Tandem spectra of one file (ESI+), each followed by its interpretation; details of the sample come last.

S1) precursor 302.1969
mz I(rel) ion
62.0603 7 C2H8NO+
81.0700 6 C6H9+
84.0809 5 C5H10N+
102.0918 100 C5H12NO+
123.1170 28 C9H15+ (loss of C6H13NO5)
302.1965 86 C15H28NO5+ precursor
What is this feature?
[M+H]+ of C15H27NO5; a weak lead is CC1(C)CC(OC(=O)CCC(=O)O)CC(C)(C)N1CCO or something close to it. Retention 1.3 min.
Chance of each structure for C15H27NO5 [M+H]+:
  CC1(C)CC(OC(=O)CCC(=O)O)CC(C)(C)N1CCO (0.38)
  CC1(C)CC(O)CC(C)(C)N1CCOC(=O)CCC(=O)O (0.05)
  CCON1C(C)(C)CC(OC(=O)CCC(=O)O)CC1(C)C (0.04)
  CC(O)N1C(C)(C)CC(OC(=O)CCC(=O)O)CC1(C)C (0.03)
  something else (0.50)

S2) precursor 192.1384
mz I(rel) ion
58.0653 14 C3H8N+ (loss of C9H10O)
98.0967 4 C6H12N+ (loss of C6H6O)
105.0702 10 C8H9+ (loss of C4H9NO)
133.0647 52 C9H9O+ (loss of C3H9N)
156.1384 4
174.1488 16
192.1381 100 C12H18NO+ precursor
Which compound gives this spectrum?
Ion formula C12H18NO+; adduct and structure open. This scan alone may not settle the call. Retention 1.3 min.
Chance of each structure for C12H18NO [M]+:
  (4-acetylphenyl)methyl-trimethylazanium, CC(=O)c1ccc(C[N+](C)(C)C)cc1 (0.42)
  trimethyl-(2-oxo-3-phenylpropyl)azanium, C[N+](C)(C)CC(=O)Cc1ccccc1 (0.05)
  trimethyl-(2-oxo-1-phenylpropyl)azanium, CC(=O)C(c1ccccc1)[N+](C)(C)C (0.05)
  something else (0.48)

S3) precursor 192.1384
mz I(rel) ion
58.0653 14 C3H8N+ (loss of C9H10O)
98.0967 4 C6H12N+ (loss of C6H6O)
105.0701 9 C8H9+ (loss of C4H9NO)
133.0647 50 C9H9O+ (loss of C3H9N)
156.1383 3
174.1488 13
192.1381 100 C12H18NO+ precursor
Identity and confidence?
Ion formula C12H18NO+; adduct and structure open. This scan alone may not settle the call. Retention 1.4 min.
Chance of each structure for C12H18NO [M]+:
  (4-acetylphenyl)methyl-trimethylazanium, CC(=O)c1ccc(C[N+](C)(C)C)cc1 (0.42)
  trimethyl-(2-oxo-3-phenylpropyl)azanium, C[N+](C)(C)CC(=O)Cc1ccccc1 (0.05)
  trimethyl-(2-oxo-1-phenylpropyl)azanium, CC(=O)C(c1ccccc1)[N+](C)(C)C (0.05)
  something else (0.48)

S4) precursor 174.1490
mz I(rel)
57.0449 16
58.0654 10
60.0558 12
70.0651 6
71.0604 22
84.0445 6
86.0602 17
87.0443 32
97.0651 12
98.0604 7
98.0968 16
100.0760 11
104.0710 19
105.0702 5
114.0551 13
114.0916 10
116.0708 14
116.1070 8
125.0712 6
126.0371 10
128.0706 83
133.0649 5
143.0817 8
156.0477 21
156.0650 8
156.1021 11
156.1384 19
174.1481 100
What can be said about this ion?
Ion C9H20NO2+, likely [M+H]+ of C9H19NO2; structure open. Retention 1.4 min.

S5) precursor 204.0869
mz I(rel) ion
69.0699 15 C5H9+ (loss of C3H5NO5)
84.0445 8 C4H6NO+ (loss of C4H8O4)
86.0600 5 C4H8NO+ (loss of C4H6O4)
97.0651 39 C6H9O+ (loss of C2H5NO4)
98.0603 6 C5H8NO+ (loss of C3H6O4)
99.0445 7 C5H7O2+ (loss of C3H7NO3)
112.0756 4 C6H10NO+ (loss of C2H4O4)
123.0443 6 C7H7O2+ (loss of CH7NO3)
126.0551 25 C6H8NO2+ (loss of C2H6O3)
127.0392 9 C6H7O3+ (loss of C2H7NO2)
138.0549 38 C7H8NO2+ (loss of CH6O3)
140.0704 46 C7H10NO2+ (loss of CH2O2 + H2O)
141.0545 18 C7H9O3+ (loss of CH5NO2)
144.0657 13 C6H10NO3+ (loss of C2H4O2)
144.1023 4
168.0655 100 C8H10NO3+ (loss of 2 H2O)
169.0495 86 C8H9O4+ (loss of H2O + NH3)
169.0862 6
169.1093 5
186.0585 8
186.0762 21 C8H12NO4+ (loss of H2O)
186.1121 8
187.0601 25 C8H11O5+ (loss of NH3)
204.0869 9 C8H14NO5+ precursor
Which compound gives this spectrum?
Ion C8H14NO5+, likely [M+H]+ of C8H13NO5; structure open. Retention 1.3 min.

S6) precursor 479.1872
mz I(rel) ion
84.0446 5 C4H6NO+
98.0603 5 C5H8NO+
126.0550 27 C6H8NO2+
138.0549 100 C7H8NO2+
144.0656 22 C6H10NO3+
168.0655 39 C8H10NO3+
186.0760 38 C8H12NO4+
204.0867 66 C8H14NO5+
Which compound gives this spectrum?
[M+H-H2O]+ of C19H32N2O13; probably (NAG)(NAM)-None, CC(=O)NC1C(OC2C(CO)OC(O)C(NC(C)=O)C2OC(C)C(=O)O)OC(CO)C(O)C1O or a near isomer. Likely class: Organooxygen compounds. Retention 1.3 min.
Chance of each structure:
  (NAG)(NAM)-None, CC(=O)NC1C(OC2C(CO)OC(O)C(NC(C)=O)C2OC(C)C(=O)O)OC(CO)C(O)C1O as [M+H-H2O]+ (0.48)
  (NAG)(anNAM)-None, CC(=O)NC1C(OC2C3COC(O3)C(NC(C)=O)C2OC(C)C(=O)O)OC(CO)C(O)C1O as [M+H]+ (0.07)
  beta-MurNAc-(1->4)-GlcpNAc, CC(=O)NC1C(O)OC(CO)C(OC2OC(CO)C(O)C(OC(C)C(=O)O)C2NC(C)=O)C1O as [M+H-H2O]+ (0.07)
  CC(=O)NC1C(OC(=O)C(C)OC2C(O)C(CO)OC(O)C2NC(C)=O)OC(CO)C(O)C1O as [M+H-H2O]+ (0.03)
  something else (0.35)

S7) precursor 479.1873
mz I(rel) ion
84.0445 5 C4H6NO+
98.0603 5 C5H8NO+
126.0550 27 C6H8NO2+
138.0548 100 C7H8NO2+
144.0656 22 C6H10NO3+
168.0654 41 C8H10NO3+
186.0759 39 C8H12NO4+
204.0866 69 C8H14NO5+
Which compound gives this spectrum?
[M+H-H2O]+ of C19H32N2O13; probably (NAG)(NAM)-None, CC(=O)NC1C(OC2C(CO)OC(O)C(NC(C)=O)C2OC(C)C(=O)O)OC(CO)C(O)C1O or a near isomer. Likely class: Organooxygen compounds. Retention 1.4 min.
Chance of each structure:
  (NAG)(NAM)-None, CC(=O)NC1C(OC2C(CO)OC(O)C(NC(C)=O)C2OC(C)C(=O)O)OC(CO)C(O)C1O as [M+H-H2O]+ (0.48)
  (NAG)(anNAM)-None, CC(=O)NC1C(OC2C3COC(O3)C(NC(C)=O)C2OC(C)C(=O)O)OC(CO)C(O)C1O as [M+H]+ (0.07)
  beta-MurNAc-(1->4)-GlcpNAc, CC(=O)NC1C(O)OC(CO)C(OC2OC(CO)C(O)C(OC(C)C(=O)O)C2NC(C)=O)C1O as [M+H-H2O]+ (0.07)
  CC(=O)NC1C(OC(=O)C(C)OC2C(O)C(CO)OC(O)C2NC(C)=O)OC(CO)C(O)C1O as [M+H-H2O]+ (0.03)
  something else (0.35)

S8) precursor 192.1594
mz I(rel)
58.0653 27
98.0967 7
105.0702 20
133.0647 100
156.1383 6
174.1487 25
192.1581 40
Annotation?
Ion formula C9H22NO3+; adduct and structure open. Retention 1.3 min.

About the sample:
Organism listed for the study: Cyanobacteria
Mass spectrometer: Q Exactive
Preparation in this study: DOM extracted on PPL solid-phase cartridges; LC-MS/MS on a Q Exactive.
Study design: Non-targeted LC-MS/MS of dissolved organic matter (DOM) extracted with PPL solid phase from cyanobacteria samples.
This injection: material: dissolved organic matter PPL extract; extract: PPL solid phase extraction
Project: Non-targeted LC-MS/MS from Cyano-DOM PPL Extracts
